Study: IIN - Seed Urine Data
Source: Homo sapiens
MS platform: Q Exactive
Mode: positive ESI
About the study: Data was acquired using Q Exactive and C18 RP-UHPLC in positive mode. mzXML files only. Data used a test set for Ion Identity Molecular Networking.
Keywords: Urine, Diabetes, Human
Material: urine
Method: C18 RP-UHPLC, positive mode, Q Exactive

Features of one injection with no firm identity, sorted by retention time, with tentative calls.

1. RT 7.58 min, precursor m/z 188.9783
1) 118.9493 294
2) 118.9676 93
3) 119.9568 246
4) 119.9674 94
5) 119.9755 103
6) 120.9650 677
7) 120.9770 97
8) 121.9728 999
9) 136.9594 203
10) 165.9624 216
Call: Reads as inorganic or metal-containing ion. Confidence 0.80.

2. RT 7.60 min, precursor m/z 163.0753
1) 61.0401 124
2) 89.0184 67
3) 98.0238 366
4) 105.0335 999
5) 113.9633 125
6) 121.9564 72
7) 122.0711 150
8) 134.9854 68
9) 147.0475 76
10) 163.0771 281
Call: Likely formula C10H10O2 ([M+H]+, ion C10H11O2+). Confidence 0.82.
Peak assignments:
- 163.0771 C10H11O2+ (precursor)
- 105.0335 C7H5O+ (C3H6O lost)
Candidates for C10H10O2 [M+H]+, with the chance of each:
- 3-methyl-2,4-benzodioxepine, CC1OC=c2ccccc2=CO1, p=0.19
- Benzoylacetone, CC(=O)CC(=O)c1ccccc1, p=0.16
- Allyl benzoate, C=CCOC(=O)c1ccccc1, p=0.14
- none of these, p=0.51

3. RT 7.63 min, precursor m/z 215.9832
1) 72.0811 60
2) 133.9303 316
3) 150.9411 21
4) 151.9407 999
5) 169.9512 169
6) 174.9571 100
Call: Reads as inorganic or metal-containing ion. Confidence 0.80.

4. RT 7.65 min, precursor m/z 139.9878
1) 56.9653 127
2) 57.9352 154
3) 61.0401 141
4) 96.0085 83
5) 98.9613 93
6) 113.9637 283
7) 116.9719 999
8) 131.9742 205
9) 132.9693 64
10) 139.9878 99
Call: Reads as inorganic or metal-containing ion. Confidence 0.80.

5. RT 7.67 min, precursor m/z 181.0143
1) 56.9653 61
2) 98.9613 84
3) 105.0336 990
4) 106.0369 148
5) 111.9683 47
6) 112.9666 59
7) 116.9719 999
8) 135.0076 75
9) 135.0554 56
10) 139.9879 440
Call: Reads as inorganic or metal-containing ion. Confidence 0.80.

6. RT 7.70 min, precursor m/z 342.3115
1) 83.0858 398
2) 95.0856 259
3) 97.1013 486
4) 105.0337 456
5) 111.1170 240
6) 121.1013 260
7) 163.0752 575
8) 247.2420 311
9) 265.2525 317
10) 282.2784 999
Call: Tentative formulas, best first: C19H40N3O2+ 0.53. If right, neutral C19H39N3O2, [M+H]+. Under C19H40N3O2+: main product ions: 282.2784 C18H36NO+, 265.2525 C18H33O+, 247.2420 C18H31+, 163.0752 C10H11O2+, 121.1013 C9H13+, 111.1170 C8H15+, 105.0337 C7H5O+, 97.1013 C7H13+, 95.0856 C7H11+, 83.0858 C6H11+.

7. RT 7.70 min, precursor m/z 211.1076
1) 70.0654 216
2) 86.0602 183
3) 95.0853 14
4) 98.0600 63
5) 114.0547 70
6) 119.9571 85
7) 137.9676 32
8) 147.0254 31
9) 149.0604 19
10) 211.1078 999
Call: Tentatively Cyclic-Pro-hyp, O=C1C2CC(O)CN2C(=O)C2CCCN12 or a related isomer (C10H14N2O3, [M+H]+). Likely class: Carboxylic acids and derivatives. Confidence 0.57.
Peak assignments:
- 211.1078 C10H15N2O3+ (precursor)
- 149.0604 C9H9O2+ (CH6N2O lost)
- 114.0547 C5H8NO2+ (C5H7NO lost)
- 98.0600 C5H8NO+ (C5H7NO2 lost)
- 95.0853 C7H11+ (C3H4N2O3 lost)
- 86.0602 C4H8NO+ (C6H7NO2 lost)
- 70.0654 C4H8N+ (C6H7NO3 lost)
Candidates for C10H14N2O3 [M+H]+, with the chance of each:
- Cyclic-Pro-hyp, O=C1C2CC(O)CN2C(=O)C2CCCN12, p=0.57
- none of these, p=0.43

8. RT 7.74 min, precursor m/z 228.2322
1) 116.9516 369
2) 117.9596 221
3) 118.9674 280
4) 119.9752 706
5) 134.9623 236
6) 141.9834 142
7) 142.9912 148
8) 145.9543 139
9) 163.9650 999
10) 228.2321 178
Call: Reads as inorganic or metal-containing ion. Confidence 0.80.
